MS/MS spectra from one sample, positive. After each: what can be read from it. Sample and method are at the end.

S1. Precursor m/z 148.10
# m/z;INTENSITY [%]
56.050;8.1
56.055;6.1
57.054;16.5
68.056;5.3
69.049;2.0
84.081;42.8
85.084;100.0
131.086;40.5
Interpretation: Likely inorganic or metal-containing ion. A better scan would help confirm this. It comes off at 0.9 min.

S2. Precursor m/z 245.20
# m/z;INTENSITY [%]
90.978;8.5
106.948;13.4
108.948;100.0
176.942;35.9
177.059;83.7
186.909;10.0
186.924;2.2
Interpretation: Likely inorganic or metal-containing ion. A better scan would help confirm this. It comes off at 1.0 min.

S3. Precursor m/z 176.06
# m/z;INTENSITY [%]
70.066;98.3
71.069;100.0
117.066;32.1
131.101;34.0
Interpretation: Likely inorganic or metal-containing ion. A better scan would help confirm this. It comes off at 1.0 min.

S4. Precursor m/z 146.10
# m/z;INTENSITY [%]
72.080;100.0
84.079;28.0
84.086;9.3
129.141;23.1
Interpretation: Likely inorganic or metal-containing ion. A better scan would help confirm this. It comes off at 1.0 min.

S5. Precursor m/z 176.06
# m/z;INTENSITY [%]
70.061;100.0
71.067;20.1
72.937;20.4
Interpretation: Likely inorganic or metal-containing ion. A better scan would help confirm this. It comes off at 0.9 min.

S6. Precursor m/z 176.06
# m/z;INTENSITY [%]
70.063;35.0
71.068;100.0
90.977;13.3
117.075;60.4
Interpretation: Likely inorganic or metal-containing ion. A better scan would help confirm this. It comes off at 1.0 min.

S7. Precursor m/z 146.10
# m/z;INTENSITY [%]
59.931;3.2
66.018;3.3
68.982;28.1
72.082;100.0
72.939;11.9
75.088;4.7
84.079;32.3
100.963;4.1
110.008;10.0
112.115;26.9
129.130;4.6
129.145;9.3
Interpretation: Likely inorganic or metal-containing ion. A better scan would help confirm this. It comes off at 0.9 min.

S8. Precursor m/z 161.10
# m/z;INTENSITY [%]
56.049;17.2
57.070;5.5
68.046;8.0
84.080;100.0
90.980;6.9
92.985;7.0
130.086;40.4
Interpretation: Likely inorganic or metal-containing ion. A better scan would help confirm this. It comes off at 1.0 min.

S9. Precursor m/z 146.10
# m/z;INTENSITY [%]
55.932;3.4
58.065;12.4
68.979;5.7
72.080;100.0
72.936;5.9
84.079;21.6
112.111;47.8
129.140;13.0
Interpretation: Likely inorganic or metal-containing ion. A better scan would help confirm this. It comes off at 1.0 min.

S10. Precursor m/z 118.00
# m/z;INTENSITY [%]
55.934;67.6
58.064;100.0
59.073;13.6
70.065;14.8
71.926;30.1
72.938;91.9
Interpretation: Likely inorganic or metal-containing ion. It comes off at 0.9 min.

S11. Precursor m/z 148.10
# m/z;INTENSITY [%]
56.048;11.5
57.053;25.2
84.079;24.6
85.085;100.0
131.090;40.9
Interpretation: Likely inorganic or metal-containing ion. A better scan would help confirm this. It comes off at 1.0 min.

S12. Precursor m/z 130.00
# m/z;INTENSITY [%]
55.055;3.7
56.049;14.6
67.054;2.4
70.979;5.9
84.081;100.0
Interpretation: Likely inorganic or metal-containing ion. A better scan would help confirm this. It comes off at 0.9 min.

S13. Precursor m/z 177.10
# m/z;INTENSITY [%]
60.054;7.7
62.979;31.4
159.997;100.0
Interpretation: Likely inorganic or metal-containing ion. A better scan would help confirm this. It comes off at 1.0 min.

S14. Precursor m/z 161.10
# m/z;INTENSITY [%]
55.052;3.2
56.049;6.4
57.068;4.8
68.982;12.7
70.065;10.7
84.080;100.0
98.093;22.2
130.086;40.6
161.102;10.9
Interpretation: Likely inorganic or metal-containing ion. A better scan would help confirm this. The spectrum may be mixed. It comes off at 0.9 min.

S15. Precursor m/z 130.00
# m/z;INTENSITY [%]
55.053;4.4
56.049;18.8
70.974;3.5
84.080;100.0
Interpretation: Likely inorganic or metal-containing ion. A better scan would help confirm this. It comes off at 1.0 min.

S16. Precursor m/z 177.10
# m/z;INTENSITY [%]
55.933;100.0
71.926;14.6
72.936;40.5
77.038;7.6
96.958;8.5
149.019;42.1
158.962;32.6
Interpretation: Likely inorganic or metal-containing ion. It comes off at 0.9 min.

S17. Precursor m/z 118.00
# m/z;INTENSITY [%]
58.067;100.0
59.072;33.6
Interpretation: Likely inorganic or metal-containing ion. A better scan would help confirm this. It comes off at 1.0 min.

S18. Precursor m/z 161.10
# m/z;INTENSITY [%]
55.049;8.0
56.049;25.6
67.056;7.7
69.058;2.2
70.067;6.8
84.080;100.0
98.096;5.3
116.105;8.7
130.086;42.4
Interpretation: Likely inorganic or metal-containing ion. A better scan would help confirm this. It comes off at 1.0 min.

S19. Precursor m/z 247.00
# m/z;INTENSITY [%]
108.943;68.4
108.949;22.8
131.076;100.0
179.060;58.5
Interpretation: Likely inorganic or metal-containing ion. A better scan would help confirm this. It comes off at 1.0 min.

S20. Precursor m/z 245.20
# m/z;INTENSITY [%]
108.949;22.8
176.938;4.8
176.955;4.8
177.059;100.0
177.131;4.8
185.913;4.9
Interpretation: Likely inorganic or metal-containing ion. A better scan would help confirm this. It comes off at 0.9 min.

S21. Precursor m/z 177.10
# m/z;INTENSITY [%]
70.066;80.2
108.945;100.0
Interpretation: Likely inorganic or metal-containing ion. A better scan would help confirm this. It comes off at 1.0 min.

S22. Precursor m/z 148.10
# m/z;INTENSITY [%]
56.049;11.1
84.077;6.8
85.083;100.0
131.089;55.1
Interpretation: Likely inorganic or metal-containing ion. A better scan would help confirm this. It comes off at 1.0 min.

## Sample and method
Species: Mus musculus
MS platform: ABI Sciex 5600 TripleTOF
Treatment: untreated control
Material: serum
Genotype: wild type
This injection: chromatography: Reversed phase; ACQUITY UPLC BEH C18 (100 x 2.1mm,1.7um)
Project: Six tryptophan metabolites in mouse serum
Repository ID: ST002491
